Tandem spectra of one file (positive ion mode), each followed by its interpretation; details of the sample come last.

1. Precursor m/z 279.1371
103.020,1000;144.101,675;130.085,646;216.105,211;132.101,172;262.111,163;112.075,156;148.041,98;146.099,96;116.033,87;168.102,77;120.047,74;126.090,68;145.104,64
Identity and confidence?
Neutral losses: NH3 to 262.111. Small ions: 116.033 C4H6NO3+. Candidate ion formulas, none certain: C11H23N2O4S+ 0.50. It comes off at 3.8 min.

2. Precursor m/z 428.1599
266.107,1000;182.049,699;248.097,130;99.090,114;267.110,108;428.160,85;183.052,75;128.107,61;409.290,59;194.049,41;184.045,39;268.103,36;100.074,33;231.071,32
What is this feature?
C17H26N5O6S+; most likely C17H25N5O6S as [M+H]+. No structure assigned. It comes off at 4.8 min.
Structure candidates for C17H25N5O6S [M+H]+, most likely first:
- 0.13 CSc1nc(NCC=C(C)COC2OC(CO)C(O)C(O)C2O)c2[nH]cnc2n1 (in silico)
- 0.03 CSc1nc(NCC=C(C)CO)c2ncn(C3OC(CO)C(O)C(O)C3O)c2n1 (in silico)
- 0.84 other
Annotated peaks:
- 99.090 C5H11N2+
- 128.107 C7H14NO+
- 428.160 C17H26N5O6S+ (precursor)

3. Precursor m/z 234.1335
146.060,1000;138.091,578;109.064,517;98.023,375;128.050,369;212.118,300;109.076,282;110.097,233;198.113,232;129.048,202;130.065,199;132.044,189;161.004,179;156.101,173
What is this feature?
Tentative composition C10H20NO5+. It comes off at 1.9 min.
Annotated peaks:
- 98.023 C4H4NO2+
- 109.064 C7H9O+
- 110.097 C7H12N+
- 128.050 C9H6N+
- 130.065 C9H8N+
- 132.044 C8H6NO+
- 138.091 C8H12NO+
- 146.060 C9H8NO+
- 156.101 C8H14NO2+
- 198.113 C10H16NO3+

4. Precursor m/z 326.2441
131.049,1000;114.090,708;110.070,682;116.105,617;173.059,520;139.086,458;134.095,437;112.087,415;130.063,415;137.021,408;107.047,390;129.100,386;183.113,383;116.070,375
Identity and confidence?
Small ions: 116.070 C5H10NO2+. Candidate ion formulas, none certain: C15H37NO4P+ 0.20. It comes off at 4.8 min.

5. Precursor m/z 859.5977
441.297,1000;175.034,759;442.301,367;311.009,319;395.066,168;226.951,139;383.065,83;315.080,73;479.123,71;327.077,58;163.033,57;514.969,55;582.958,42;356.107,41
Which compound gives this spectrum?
Ion formula C52H84NaO8+; adduct and structure open. This scan alone may not settle the call. It comes off at 1.6 min.
Annotated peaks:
- 175.034 C8H8NaO3+

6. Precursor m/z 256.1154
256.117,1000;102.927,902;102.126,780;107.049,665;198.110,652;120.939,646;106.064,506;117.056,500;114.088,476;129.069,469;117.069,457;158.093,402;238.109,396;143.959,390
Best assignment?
Small ions: 102.126 C6H16N+. It comes off at 1.8 min.

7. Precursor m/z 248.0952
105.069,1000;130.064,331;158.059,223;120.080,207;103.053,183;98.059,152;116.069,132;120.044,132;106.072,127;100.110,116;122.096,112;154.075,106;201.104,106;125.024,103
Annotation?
Small ions: 116.069 C5H10NO2+, 100.110 C6H14N+. Candidate ion formulas, none certain: C10H18NO4S+ 0.10. It comes off at 1.7 min.

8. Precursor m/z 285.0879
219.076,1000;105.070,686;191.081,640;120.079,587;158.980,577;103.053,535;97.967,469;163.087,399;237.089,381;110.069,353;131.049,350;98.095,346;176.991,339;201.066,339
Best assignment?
Small ions: 98.095 C6H12N+. Candidate ion formulas, none certain: C12H17N2O4S+ 0.21. It comes off at 2.0 min.

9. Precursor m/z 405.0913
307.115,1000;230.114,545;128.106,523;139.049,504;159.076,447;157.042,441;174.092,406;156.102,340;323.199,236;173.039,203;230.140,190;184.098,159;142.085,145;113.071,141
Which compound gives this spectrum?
Neutral losses: H3PO4 to 307.115. Candidate ion formulas, none certain: C19H21N2O4S2+ 0.14. It comes off at 4.1 min.

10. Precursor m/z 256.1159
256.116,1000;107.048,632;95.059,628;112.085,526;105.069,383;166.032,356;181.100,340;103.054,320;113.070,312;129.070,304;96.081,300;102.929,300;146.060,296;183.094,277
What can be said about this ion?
Unassigned. It comes off at 2.2 min.

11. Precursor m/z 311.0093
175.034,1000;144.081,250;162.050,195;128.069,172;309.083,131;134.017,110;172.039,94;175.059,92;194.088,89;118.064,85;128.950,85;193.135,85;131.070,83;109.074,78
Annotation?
No confident match or formula. It comes off at 1.7 min.

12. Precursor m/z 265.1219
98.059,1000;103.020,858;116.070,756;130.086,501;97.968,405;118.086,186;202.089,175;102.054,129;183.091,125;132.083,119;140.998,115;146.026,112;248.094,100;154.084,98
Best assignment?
Tentative composition C10H21N2O4S+. This scan alone may not settle the call. It comes off at 1.6 min.
Annotated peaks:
- 97.968 C3NOS+
- 98.059 C5H8NO+
- 102.054 C4H8NO2+
- 103.020 C4H7OS+
- 116.070 C5H10NO2+
- 118.086 C5H12NO2+
- 130.086 C6H12NO2+
- 132.083 C6H14NS+
- 146.026 C5H8NO2S+
- 154.084 C8H12NO2+
- 202.089 C9H16NO2S+
- 248.094 C10H18NO4S+

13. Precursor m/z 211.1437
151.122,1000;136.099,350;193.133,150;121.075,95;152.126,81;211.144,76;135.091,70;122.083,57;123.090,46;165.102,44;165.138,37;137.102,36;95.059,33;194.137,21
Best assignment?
C11H19N2O2+; most likely C11H18N2O2 as [M+H]+. No structure assigned. It comes off at 2.0 min.
Annotated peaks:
- 121.075 C7H9N2+
- 123.090 C7H11N2+
- 135.091 C8H11N2+
- 151.122 C9H15N2+
- 165.102 C9H13N2O+
- 193.133 C11H17N2O+
- 211.144 C11H19N2O2+ (precursor)

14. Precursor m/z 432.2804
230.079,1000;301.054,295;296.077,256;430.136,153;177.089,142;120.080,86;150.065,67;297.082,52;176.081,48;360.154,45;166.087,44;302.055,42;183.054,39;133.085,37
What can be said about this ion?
Tentative composition C18H42NO10+. This scan alone may not settle the call. It comes off at 4.5 min.

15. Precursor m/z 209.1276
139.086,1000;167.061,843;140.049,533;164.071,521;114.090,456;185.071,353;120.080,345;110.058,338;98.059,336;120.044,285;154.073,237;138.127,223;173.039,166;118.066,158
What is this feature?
Tentative composition C11H17N2O2+. This scan alone may not settle the call. It comes off at 4.3 min.
Annotated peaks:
- 98.059 C5H8NO+
- 110.058 C6H8NO+
- 114.090 C6H12NO+
- 118.066 C8H8N+
- 120.044 C7H6NO+
- 120.080 C8H10N+
- 138.127 C9H16N+
- 139.086 C7H11N2O+
- 164.071 C9H10NO2+

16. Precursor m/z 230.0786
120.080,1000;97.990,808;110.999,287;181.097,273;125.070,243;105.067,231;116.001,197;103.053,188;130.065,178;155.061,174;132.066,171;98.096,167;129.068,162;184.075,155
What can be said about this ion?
Ion formula C11H13NNaO3+; adduct and structure open. This ion alone may not settle the call. It comes off at 4.5 min.

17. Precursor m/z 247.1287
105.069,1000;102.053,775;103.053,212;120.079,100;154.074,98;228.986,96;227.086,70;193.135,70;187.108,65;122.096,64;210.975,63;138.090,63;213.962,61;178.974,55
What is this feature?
Small ions: 102.053 C4H8NO2+. Candidate ion formulas, none certain: C10H19N2O5+ 0.09. It comes off at 3.8 min.

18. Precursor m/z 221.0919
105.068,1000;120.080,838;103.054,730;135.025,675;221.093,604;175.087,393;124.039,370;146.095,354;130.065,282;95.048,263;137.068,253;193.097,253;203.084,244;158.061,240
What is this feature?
Tentative composition C11H13N2O3+. It comes off at 4.1 min.
Annotated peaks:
- 95.048 C6H7O+
- 103.054 C8H7+
- 105.068 C8H9+
- 120.080 C8H10N+
- 124.039 C6H6NO2+
- 130.065 C9H8N+
- 146.095 C10H12N+
- 175.087 C10H11N2O+
- 193.097 C10H13N2O2+
- 221.093 C11H13N2O3+ (precursor)

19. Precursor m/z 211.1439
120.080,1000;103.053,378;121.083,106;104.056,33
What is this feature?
Tentative composition C11H19N2O2+. This scan alone may not settle the call. It comes off at 4.5 min.
Annotated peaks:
- 103.053 C8H7+
- 120.080 C8H10N+

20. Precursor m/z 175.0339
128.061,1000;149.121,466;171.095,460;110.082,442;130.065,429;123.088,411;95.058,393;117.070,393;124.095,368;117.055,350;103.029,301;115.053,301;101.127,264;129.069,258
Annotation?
Unknown. It comes off at 1.7 min.

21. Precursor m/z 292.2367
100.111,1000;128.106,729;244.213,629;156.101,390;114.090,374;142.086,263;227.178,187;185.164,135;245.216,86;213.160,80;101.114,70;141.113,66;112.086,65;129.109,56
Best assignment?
Small ions: 100.111 C6H14N+. It comes off at 4.9 min.

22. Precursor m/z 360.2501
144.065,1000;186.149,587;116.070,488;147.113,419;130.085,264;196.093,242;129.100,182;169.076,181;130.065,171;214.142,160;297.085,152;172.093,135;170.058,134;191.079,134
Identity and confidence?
Small ions: 116.070 C5H10NO2+. It comes off at 4.2 min.

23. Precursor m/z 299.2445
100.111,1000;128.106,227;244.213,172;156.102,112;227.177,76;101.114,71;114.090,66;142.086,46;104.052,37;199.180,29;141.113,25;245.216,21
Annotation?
Small ions: 100.111 C6H14N+. Candidate ion formulas, none certain: C20H31N2+ 0.17. It comes off at 5.0 min.

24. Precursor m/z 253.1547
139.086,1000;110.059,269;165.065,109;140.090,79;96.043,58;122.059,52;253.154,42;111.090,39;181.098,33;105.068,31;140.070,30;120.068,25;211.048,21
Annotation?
Candidate ion formulas, none certain: C13H21N2O3+ 0.66. Top candidate: [M+H]+ of C13H20N2O3. Under C13H21N2O3+: main product ions: 165.065 C8H9N2O2+, 139.086 C7H11N2O+, 122.059 C7H8NO+, 110.059 C6H8NO+, 96.043 C5H6NO+. It comes off at 4.6 min.

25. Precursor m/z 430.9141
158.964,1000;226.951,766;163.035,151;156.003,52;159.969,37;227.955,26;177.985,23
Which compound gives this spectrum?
Reads as salt cluster ion (C6O6F9Na4+). It comes off at 1.6 min.

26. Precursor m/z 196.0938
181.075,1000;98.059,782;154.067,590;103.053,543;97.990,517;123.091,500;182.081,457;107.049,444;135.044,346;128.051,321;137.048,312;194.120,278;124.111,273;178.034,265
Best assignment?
Tentative composition C8H15NNaO3+. This ion alone may not settle the call. Some main peaks are unassigned, so the spectrum may be mixed. It comes off at 4.0 min.

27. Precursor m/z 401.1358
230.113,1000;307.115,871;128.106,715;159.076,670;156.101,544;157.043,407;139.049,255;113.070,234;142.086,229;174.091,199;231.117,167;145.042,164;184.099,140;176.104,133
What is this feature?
Unknown. It comes off at 4.1 min.

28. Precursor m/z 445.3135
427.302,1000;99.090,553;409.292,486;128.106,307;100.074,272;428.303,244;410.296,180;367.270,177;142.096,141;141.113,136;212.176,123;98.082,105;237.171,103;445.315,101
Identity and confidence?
Tentative composition C20H41N6O5+. This ion alone may not settle the call. It comes off at 4.8 min.
Annotated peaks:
- 99.090 C5H11N2+
- 100.074 C5H10NO+
- 128.106 C7H14NO+
- 141.113 C6H13N4+
- 142.096 C6H12N3O+
- 237.171 C12H21N4O+
- 367.270 C19H35N4O3+
- 409.292 C20H37N6O3+
- 427.302 C20H39N6O4+

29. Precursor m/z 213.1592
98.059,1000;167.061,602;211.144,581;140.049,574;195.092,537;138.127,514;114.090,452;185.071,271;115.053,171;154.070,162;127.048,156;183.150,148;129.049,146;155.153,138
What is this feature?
Ion formula C11H21N2O2+; adduct and structure open. This scan alone may not settle the call. It comes off at 4.4 min.

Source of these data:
Source: Photorhabdus or Xenorhabdus
Mass spectrometer: impact
Preparation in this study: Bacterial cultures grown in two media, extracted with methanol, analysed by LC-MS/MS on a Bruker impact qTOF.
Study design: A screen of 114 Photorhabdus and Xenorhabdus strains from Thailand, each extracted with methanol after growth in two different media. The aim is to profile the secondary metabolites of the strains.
Method: Bruker impact qTOF LC-MS/MS
Material: bacterial culture extract
Extract: methanol
Data set: PhotoXeno Thai screen
Repository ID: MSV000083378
